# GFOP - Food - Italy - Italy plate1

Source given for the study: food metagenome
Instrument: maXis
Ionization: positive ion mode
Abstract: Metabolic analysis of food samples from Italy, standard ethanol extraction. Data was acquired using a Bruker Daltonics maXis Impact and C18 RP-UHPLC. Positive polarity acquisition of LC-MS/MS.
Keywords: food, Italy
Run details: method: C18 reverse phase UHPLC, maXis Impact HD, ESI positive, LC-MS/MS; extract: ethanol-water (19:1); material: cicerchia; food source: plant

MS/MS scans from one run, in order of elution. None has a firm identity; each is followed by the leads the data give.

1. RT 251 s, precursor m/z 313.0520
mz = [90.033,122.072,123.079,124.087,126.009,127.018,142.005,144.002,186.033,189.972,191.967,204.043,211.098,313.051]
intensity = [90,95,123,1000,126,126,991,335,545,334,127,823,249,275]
annotation = ["C6H4N+","","C8H11O+","C6H10N3+","","","C6H5ClNO+","","C6H8N3O2S+","C6H5ClNO2S+","","","C12H11N4+","C12H14ClN4O2S+ precursor"]
Interpretation: [M+H]+ of C12H13ClN4O2S; best candidate, uncertain: Cc1cc(C)nc(NS(=O)(=O)c2ccc(N)c(Cl)c2)n1. Estimated probability 0.65.
Ranked candidates for C12H13ClN4O2S [M+H]+: Cc1cc(C)nc(NS(=O)(=O)c2ccc(N)c(Cl)c2)n1 65%; Cc1cc(C)nc(NS(=O)(=O)c2ccc(N)cc2Cl)n1 5%; not listed 30%

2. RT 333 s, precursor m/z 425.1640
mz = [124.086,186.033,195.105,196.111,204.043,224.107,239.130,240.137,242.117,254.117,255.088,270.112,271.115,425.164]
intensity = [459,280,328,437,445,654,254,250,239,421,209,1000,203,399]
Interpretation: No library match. Formula candidates: C22H25N4O3S+ 0.25. Low-mass fragments fit 124.086 C6H10N3+.

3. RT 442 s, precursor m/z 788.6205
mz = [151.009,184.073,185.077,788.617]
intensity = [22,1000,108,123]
annotation = ["","C5H15NO4P+","","C44H87NO8P+ precursor"]
Interpretation: Likely formula C44H86NO8P ([M+H]+, ion C44H87NO8P+). This scan alone may not settle the call. Estimated probability 0.83.

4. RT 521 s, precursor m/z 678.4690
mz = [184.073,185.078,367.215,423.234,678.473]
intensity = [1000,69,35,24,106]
annotation = ["C5H15NO4P+","","","","C35H69NO9P+ precursor"]
Interpretation: Tentative composition C35H69NO9P+. Estimated probability 0.64.

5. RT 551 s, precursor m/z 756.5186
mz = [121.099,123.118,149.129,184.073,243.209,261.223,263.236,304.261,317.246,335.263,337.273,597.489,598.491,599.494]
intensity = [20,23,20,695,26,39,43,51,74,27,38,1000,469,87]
annotation = ["","","","C5H15NO4P+","","","C18H31O+","","C21H33O2+","","","C39H65O4+","",""]
Interpretation: Tentatively the lipid PE 36:4;O (C41H74NO9P, [M+H]+). Estimated probability 0.61.

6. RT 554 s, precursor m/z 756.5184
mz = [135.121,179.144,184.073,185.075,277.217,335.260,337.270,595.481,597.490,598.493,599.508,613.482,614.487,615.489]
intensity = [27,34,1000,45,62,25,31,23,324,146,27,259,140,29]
annotation = ["","","C5H15NO4P+","","C18H29O2+","","","","C39H65O4+","","","","C35H69NO5P+",""]
Interpretation: Tentative composition C41H75NO9P+. Estimated probability 0.65.

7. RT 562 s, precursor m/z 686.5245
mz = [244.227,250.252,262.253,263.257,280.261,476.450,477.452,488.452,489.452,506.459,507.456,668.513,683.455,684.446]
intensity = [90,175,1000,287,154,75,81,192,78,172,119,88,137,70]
annotation = ["C14H30NO2+","C17H32N+","C18H32N+","","","","","","C29H61O5+","C32H60NO3+","C36H59O+","C38H70NO8+ (loss of H2O)","",""]
Interpretation: Tentatively the lipid HexCer 32:2;O3 (C38H71NO9, [M+H]+). Estimated probability 0.61.

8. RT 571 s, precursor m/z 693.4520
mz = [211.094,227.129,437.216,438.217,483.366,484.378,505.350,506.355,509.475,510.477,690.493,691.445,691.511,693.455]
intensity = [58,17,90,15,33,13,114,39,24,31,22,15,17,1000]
annotation = ["C9H16NaO4+","","C21H34NaO8+","","","","","","","","","","","C37H66NaO10+ precursor"]
Interpretation: Tentative composition C37H66NaO10+.

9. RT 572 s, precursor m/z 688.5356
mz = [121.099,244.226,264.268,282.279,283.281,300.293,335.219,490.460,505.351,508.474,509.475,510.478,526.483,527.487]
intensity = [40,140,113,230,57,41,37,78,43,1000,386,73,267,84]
annotation = ["","C14H30NO2+","C18H34N+","C18H36NO+","","","","C32H60NO2+","","C32H62NO3+","","","C32H64NO4+",""]
Interpretation: Tentatively the lipid HexCer 32:1;O3 (C38H73NO9, [M+H]+). Estimated probability 0.55.

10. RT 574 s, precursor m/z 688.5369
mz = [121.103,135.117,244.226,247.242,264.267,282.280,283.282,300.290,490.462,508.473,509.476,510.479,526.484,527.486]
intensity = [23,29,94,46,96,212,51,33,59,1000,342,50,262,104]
annotation = ["","","C14H30NO2+","C18H31+","C18H34N+","C18H36NO+","","","C32H60NO2+","C32H62NO3+","","","C32H64NO4+",""]
Interpretation: Tentatively the lipid HexCer 32:1;O3 (C38H73NO9, [M+H]+). Estimated probability 0.55.

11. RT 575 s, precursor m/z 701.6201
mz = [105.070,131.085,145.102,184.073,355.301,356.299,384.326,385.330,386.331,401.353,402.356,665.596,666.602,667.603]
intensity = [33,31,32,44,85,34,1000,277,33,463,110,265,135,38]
annotation = ["","","","","C25H39O+","","C26H42NO+","","","C26H45N2O+","","C44H77N2O2+ (loss of 2 H2O)","C44H78N2O2+•",""]
Interpretation: Tentative composition C44H81N2O4+. Estimated probability 0.67.
Ranked candidates for C44H80N2O4 [M+H]+: CCCCCCC(O)CCCCCCCCCCC(=O)NCc1cccc(CNC(=O)CCCCCCCCCCC(O)CCCCCC)c1 28%; CCCCCCC(O)CCCCCCCCCCC(=O)NCc1ccc(CNC(=O)CCCCCCCCCCC(O)CCCCCC)cc1 17%; CCCCCCCC(O)CCCCCCCCCC(=O)NCc1cccc(CNC(=O)CCCCCCCCCC(O)CCCCCCC)c1 3%; not listed 52%

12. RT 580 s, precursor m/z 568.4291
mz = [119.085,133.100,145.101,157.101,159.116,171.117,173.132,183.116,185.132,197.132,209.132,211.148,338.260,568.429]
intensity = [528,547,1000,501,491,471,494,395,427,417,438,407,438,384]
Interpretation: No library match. No confident formula. Low-mass fragments fit 173.132 C13H17+, 171.117 C13H15+, 159.116 C12H15+, 157.101 C12H13+, 145.101 C11H13+, 133.100 C10H13+, 119.085 C9H11+.

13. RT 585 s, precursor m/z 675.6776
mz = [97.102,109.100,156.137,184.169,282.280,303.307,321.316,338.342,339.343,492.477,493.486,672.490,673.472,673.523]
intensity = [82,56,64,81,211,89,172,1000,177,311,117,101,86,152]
annotation = ["C7H13+","C8H13+","C9H18NO+","C11H22NO+","C18H36NO+","","C22H41O+","C22H44NO+","","C32H62NO2+","","","",""]
Interpretation: Tentatively the lipid FA 22:1 amide (C22H43NO, [2M+H]+). This ion alone may not settle the call. Estimated probability 0.56.

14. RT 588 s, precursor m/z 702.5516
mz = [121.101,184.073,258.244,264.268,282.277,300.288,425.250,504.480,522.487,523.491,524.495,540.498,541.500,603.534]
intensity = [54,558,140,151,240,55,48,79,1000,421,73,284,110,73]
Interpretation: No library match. No confident formula. Mass differences fit C6H10O5 to 540.498, C6H12O6 to 522.487. Low-mass fragments fit 121.101 C9H13+.

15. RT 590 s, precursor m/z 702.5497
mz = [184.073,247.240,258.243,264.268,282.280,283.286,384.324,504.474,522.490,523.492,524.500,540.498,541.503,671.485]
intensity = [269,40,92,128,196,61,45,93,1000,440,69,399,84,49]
annotation = ["C9H12O4+•","C18H31+","C15H32NO2+","C18H34N+","C18H36NO+","","C26H42NO+","C33H62NO2+","C33H64NO3+","","C33H66NO3+","C33H66NO4+","",""]
Interpretation: Tentatively the lipid HexCer 33:1;O3 (C39H75NO9, [M+H]+). Estimated probability 0.58.

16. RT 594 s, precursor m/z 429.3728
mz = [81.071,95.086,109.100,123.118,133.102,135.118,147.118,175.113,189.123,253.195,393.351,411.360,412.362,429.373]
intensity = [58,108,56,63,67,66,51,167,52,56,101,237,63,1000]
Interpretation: Likely formula C29H48O2 ([M+H]+, ion C29H49O2+).

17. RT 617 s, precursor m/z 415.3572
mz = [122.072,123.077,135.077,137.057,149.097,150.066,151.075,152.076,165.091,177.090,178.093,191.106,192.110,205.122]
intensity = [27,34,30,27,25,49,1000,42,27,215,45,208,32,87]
annotation = ["","","","","","","C9H11O2+","","","C11H13O2+","","C12H15O2+","","C13H17O2+"]
Interpretation: Tentative composition C28H47O2+. Estimated probability 0.87.
Ranked candidates for C28H46O2 [M+H]+: CC(C)=CCCC(C)CCCC(C)CCCC1(C)CCc2cc(O)c(C)c(C)c2O1 28%; CC(C)=CCCC(C)CCCC(C)CCCC1(C)CCc2c(C)c(O)cc(C)c2O1 13%; not listed 59%

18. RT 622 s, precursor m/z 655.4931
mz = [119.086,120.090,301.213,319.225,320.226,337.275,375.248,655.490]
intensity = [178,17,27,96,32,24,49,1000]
annotation = ["C9H11+","","C18H30NaO2+","","","C21H37O3+","C21H36NaO4+","C39H68NaO6+ precursor"]
Interpretation: Tentative composition C39H68NaO6+.

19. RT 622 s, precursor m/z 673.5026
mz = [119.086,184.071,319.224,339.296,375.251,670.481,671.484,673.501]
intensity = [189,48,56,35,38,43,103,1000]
annotation = ["C9H11+","","","","","","","C39H70NaO7+ precursor"]
Interpretation: Tentative composition C39H70NaO7+. This ion alone may not settle the call. Estimated probability 0.71.

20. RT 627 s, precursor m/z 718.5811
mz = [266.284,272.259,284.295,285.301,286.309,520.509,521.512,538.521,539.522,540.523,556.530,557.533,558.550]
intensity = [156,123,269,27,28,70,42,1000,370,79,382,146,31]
annotation = ["C18H36N+","C16H34NO2+","C18H38NO+","","","C34H66NO2+","","C34H68NO3+","","","C34H70NO4+","",""]
Interpretation: Tentatively the lipid HexCer 34:0;O3 (C40H79NO9, [M+H]+). Estimated probability 0.57.

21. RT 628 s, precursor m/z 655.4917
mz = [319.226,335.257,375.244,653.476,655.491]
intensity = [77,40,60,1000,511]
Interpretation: Tentative composition C39H68NaO6+. This scan alone may not settle the call.

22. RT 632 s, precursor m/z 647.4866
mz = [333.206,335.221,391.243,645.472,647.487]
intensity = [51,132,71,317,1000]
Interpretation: Tentative composition C37H68NaO7+.

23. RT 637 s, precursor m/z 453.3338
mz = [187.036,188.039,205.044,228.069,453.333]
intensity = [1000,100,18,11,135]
annotation = ["C9H8NaO3+","","","","C28H46NaO3+ precursor"]
Interpretation: Tentative composition C28H46NaO3+. Estimated probability 0.58.
Ranked candidates for C28H46O3 [M+Na]+: Cc1c(O)cc2c(c1C=O)OC(C)(CCCC(C)CCCC(C)CCCC(C)C)CC2 11%; Cc1cc(O)c(C=O)c2c1OC(C)(CCCC(C)CCCC(C)CCCC(C)C)CC2 10%; CC(=O)c1c(O)ccc2c1OC(C)(CCCC(C)CCCC(C)CCCC(C)C)CC2 6%; CC(=O)c1cc2c(cc1O)OC(C)(CCCC(C)CCCC(C)CCCC(C)C)CC2 4%; not listed 69%

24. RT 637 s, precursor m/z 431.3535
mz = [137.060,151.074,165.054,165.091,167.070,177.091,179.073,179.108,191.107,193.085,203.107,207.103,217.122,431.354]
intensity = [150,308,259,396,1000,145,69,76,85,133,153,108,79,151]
annotation = ["C8H9O2+","","C9H9O3+","C10H13O2+","C9H11O3+","C11H13O2+","","","C12H15O2+","C11H13O3+","C13H15O2+","","C14H17O2+","C28H47O3+ precursor"]
Interpretation: Tentative composition C28H47O3+. This scan alone may not settle the call. Estimated probability 0.70.
Ranked candidates for C28H46O3 [M+H]+: CC1=C(C)C2=C(CCC(C)(CCCC(C)CCCC(C)CCCC(C)C)O2)C(=O)C1=O 7%; CC(=CCC1=C(O)C(C)=C(C)C(=O)C1=O)CCCC(C)CCCC(C)CCCC(C)C 4%; Cc1c(O)cc2c(c1C)OC(C)(CCCC(C)CCCC(C)CCCC(C)C)CC2=O 3%; not listed 86%

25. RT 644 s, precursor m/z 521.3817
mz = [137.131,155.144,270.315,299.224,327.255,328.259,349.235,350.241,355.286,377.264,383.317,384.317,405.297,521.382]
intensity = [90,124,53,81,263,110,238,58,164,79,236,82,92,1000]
annotation = ["","","","","","","C19H34NaO4+","","C21H39O4+","C21H38NaO4+","C23H43O4+","","C23H42NaO4+","C29H54NaO6+ precursor"]
Interpretation: Composition C29H54NaO6+; not identified further. Estimated probability 1.00.

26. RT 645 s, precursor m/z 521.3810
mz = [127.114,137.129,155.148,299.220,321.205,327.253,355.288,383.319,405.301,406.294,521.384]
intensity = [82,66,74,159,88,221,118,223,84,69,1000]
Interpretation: Composition C29H54NaO6+; not identified further. This scan alone may not settle the call.

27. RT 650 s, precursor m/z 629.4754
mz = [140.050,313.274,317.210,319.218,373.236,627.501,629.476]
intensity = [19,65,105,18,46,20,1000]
annotation = ["","C19H37O3+","","","C21H34NaO4+","","C37H66NaO6+ precursor"]
Interpretation: Tentative composition C37H66NaO6+.

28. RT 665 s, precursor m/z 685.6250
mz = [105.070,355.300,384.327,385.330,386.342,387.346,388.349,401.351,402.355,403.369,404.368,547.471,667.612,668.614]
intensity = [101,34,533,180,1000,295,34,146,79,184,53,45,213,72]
annotation = ["C8H9+","","C26H42NO+","","C26H44NO+","","","C26H45N2O+","","C26H47N2O+","","","C44H79N2O2+ (loss of H2O)",""]
Interpretation: Tentative composition C44H81N2O3+. Estimated probability 0.59.
Ranked candidates for C44H80N2O3 [M+H]+: CCCCCCCCCCCCCCCCCC(=O)NCc1cccc(CNC(=O)CCCCCCCCCCC(O)CCCCCC)c1 26%; not listed 74%

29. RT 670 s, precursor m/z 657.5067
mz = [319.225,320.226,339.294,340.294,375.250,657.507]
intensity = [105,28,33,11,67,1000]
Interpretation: Tentative composition C39H70NaO6+.
